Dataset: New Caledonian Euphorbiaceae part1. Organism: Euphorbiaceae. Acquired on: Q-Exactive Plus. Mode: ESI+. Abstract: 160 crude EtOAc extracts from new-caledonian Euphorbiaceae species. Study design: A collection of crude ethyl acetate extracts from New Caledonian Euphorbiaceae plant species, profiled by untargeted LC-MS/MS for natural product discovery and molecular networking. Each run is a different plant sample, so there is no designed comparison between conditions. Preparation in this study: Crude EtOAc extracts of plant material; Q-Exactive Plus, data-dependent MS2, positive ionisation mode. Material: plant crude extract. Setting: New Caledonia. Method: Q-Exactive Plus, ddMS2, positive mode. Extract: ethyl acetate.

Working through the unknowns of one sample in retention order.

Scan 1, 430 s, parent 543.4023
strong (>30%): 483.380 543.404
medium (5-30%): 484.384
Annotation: No confident formula. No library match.

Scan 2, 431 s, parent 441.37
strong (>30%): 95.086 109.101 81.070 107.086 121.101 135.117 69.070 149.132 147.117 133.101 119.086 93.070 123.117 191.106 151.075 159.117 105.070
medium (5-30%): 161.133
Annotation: By mass alone: 161.133 C12H17+, 159.117 C12H15+, 149.132 C11H17+, 147.117 C11H15+, 123.117 C9H15+, 119.086 C9H11+, 109.101 C8H13+, 107.086 C8H11+, 105.070 C8H9+, 95.086 C7H11+, 93.070 C7H9+, 81.070 C6H9+, 69.070 C5H9+. No confident formula. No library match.

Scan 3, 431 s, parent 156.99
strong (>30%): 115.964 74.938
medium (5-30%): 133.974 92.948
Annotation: Likely inorganic or metal-containing ion. Confidence 0.80.

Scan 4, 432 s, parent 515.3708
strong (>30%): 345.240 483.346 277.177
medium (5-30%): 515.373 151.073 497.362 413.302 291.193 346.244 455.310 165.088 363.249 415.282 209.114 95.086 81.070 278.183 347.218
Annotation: By mass alone: 95.086 C7H11+, 81.070 C6H9+. No confident formula. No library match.

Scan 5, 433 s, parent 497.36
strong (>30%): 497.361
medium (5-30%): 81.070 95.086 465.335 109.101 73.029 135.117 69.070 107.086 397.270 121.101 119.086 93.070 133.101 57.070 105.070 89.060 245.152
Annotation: By mass alone: 119.086 C9H11+, 109.101 C8H13+, 107.086 C8H11+, 105.070 C8H9+, 95.086 C7H11+, 93.070 C7H9+, 89.060 C4H9O2+, 81.070 C6H9+, 73.029 C3H5O2+, 69.070 C5H9+, 57.070 C4H9+. No confident formula. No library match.

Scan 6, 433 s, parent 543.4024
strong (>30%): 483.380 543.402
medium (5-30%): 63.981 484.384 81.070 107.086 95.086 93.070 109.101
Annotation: By mass alone: 109.101 C8H13+, 107.086 C8H11+, 95.086 C7H11+, 93.070 C7H9+, 81.070 C6H9+. No confident formula. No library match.

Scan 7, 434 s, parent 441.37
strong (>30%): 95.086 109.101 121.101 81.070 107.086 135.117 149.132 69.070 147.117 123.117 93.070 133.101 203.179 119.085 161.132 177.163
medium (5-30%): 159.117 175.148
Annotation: By mass alone: 161.132 C12H17+, 159.117 C12H15+, 149.132 C11H17+, 147.117 C11H15+, 123.117 C9H15+, 119.085 C9H11+, 109.101 C8H13+, 107.086 C8H11+, 95.086 C7H11+, 93.070 C7H9+, 81.070 C6H9+, 69.070 C5H9+. No confident formula. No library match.

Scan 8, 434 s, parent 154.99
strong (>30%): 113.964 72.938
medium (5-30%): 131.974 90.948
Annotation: Likely inorganic or metal-containing ion. Confidence 0.80.

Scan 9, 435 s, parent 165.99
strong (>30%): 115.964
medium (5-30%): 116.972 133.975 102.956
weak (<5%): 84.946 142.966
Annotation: Likely inorganic or metal-containing ion. Confidence 0.80.

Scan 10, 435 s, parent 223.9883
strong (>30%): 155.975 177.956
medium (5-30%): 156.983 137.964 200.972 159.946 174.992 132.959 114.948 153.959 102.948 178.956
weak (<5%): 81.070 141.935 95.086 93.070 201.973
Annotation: Likely inorganic or metal-containing ion. Confidence 0.80.

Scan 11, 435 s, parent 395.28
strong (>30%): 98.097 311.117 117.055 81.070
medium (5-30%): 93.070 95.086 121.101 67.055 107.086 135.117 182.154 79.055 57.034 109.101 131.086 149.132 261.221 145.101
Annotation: By mass alone: 149.132 C11H17+, 145.101 C11H13+, 131.086 C10H11+, 117.055 C5H9O3+, 109.101 C8H13+, 107.086 C8H11+, 98.097 C6H12N+, 95.086 C7H11+, 93.070 C7H9+, 81.070 C6H9+, 79.055 C6H7+, 67.055 C5H7+, 57.034 C3H5O+. No confident formula. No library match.

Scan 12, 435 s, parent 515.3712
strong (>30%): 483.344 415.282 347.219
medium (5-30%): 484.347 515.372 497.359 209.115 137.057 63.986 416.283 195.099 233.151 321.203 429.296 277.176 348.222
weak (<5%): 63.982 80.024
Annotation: No confident formula. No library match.

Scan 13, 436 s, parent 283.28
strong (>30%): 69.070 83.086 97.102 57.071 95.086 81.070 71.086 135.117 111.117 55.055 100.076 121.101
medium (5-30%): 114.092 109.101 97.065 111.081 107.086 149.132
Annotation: By mass alone: 83.086 C6H11+, 81.070 C6H9+, 71.086 C5H11+, 69.070 C5H9+, 57.071 C4H9+, 55.055 C4H7+. No confident formula. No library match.

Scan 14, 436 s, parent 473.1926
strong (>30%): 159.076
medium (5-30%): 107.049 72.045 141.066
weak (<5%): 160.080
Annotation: By mass alone: 159.076 C6H11N2O3+, 141.066 C6H9N2O2+, 107.049 C7H7O+, 72.045 C3H6NO+. No confident formula. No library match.

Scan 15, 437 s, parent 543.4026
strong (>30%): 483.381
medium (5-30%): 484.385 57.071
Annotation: By mass alone: 57.071 C4H9+. No confident formula. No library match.

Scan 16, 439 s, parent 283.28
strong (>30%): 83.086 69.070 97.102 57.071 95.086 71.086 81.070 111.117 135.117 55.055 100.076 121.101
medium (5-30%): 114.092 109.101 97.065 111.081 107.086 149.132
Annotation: By mass alone: 83.086 C6H11+, 81.070 C6H9+, 71.086 C5H11+, 69.070 C5H9+, 57.071 C4H9+, 55.055 C4H7+. No confident formula. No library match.

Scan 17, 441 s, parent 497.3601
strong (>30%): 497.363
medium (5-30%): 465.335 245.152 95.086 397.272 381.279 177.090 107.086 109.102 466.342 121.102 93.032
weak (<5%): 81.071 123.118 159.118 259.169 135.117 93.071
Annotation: By mass alone: 123.118 C9H15+, 109.102 C8H13+, 107.086 C8H11+, 93.071 C7H9+. No confident formula. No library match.

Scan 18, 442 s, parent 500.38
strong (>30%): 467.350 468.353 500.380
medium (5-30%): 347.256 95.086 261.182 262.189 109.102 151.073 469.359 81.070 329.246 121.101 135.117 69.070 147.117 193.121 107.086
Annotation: By mass alone: 147.117 C11H15+, 109.102 C8H13+, 107.086 C8H11+, 95.086 C7H11+, 81.070 C6H9+, 69.070 C5H9+. No confident formula. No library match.

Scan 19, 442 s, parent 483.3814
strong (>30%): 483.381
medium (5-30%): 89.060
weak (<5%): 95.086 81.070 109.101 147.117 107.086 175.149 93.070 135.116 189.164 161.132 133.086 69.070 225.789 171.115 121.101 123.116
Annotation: By mass alone: 161.132 C12H17+, 147.117 C11H15+, 123.116 C9H15+, 109.101 C8H13+, 107.086 C8H11+, 95.086 C7H11+, 93.070 C7H9+, 89.060 C4H9O2+, 81.070 C6H9+, 69.070 C5H9+. No confident formula. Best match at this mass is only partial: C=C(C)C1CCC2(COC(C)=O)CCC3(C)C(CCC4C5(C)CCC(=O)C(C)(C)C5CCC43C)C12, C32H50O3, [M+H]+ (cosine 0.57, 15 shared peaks).

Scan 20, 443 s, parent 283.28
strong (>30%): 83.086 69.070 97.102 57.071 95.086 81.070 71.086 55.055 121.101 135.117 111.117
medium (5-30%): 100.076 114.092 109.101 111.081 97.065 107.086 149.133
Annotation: By mass alone: 83.086 C6H11+, 81.070 C6H9+, 71.086 C5H11+, 69.070 C5H9+, 57.071 C4H9+, 55.055 C4H7+. No confident formula. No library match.

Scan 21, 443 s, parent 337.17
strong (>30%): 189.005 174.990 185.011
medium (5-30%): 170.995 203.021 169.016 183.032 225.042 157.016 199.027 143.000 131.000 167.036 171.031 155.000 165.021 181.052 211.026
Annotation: Probably not a sample metabolite as such: nickel adduct ion, NiC15H35O2S+. Confidence 0.66.

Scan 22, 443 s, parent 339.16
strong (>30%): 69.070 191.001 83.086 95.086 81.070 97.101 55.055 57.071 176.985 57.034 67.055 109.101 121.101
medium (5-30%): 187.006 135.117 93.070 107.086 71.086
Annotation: By mass alone: 109.101 C8H13+, 107.086 C8H11+, 97.101 C7H13+, 95.086 C7H11+, 93.070 C7H9+, 83.086 C6H11+, 81.070 C6H9+, 71.086 C5H11+, 69.070 C5H9+, 67.055 C5H7+, 57.071 C4H9+, 57.034 C3H5O+, 55.055 C4H7+. No confident formula. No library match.

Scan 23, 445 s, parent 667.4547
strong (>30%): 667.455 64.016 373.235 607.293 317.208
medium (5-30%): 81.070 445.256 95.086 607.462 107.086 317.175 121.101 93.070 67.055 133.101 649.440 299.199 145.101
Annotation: By mass alone: 145.101 C11H13+, 107.086 C8H11+, 95.086 C7H11+, 93.070 C7H9+, 81.070 C6H9+, 67.055 C5H7+. No confident formula. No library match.

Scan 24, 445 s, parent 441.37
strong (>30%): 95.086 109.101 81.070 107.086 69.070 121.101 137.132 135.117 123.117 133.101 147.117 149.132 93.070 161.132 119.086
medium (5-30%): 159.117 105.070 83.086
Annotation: By mass alone: 161.132 C12H17+, 159.117 C12H15+, 149.132 C11H17+, 147.117 C11H15+, 137.132 C10H17+, 123.117 C9H15+, 119.086 C9H11+, 109.101 C8H13+, 107.086 C8H11+, 105.070 C8H9+, 95.086 C7H11+, 93.070 C7H9+, 83.086 C6H11+, 81.070 C6H9+, 69.070 C5H9+. No confident formula. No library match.

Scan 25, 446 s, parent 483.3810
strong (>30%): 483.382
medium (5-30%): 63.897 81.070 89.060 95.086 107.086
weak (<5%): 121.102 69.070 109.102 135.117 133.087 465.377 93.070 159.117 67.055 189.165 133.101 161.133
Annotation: By mass alone: 159.117 C12H15+, 109.102 C8H13+, 107.086 C8H11+, 95.086 C7H11+, 93.070 C7H9+, 89.060 C4H9O2+, 81.070 C6H9+, 69.070 C5H9+, 67.055 C5H7+. No confident formula. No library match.
